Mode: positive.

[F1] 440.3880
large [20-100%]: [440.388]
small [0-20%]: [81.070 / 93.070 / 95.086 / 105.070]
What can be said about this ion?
Ion formula C30H50NO+; adduct and structure open. A better scan would help confirm this. Retention time: 1255 s.
Assigned peaks: 81.070: C6H9+ | 93.070: C7H9+ | 95.086: C7H11+ | 105.070: C8H9+ | 440.388: C30H50NO+ precursor

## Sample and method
Organism or sample type: Orbicella faveolata
MS platform: impact II
Preparation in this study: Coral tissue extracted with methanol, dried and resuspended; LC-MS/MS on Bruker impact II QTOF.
Material: coral tissue extract
Health: healthy (SCTLD absent)
Setting: ECA
Time: Winter
Data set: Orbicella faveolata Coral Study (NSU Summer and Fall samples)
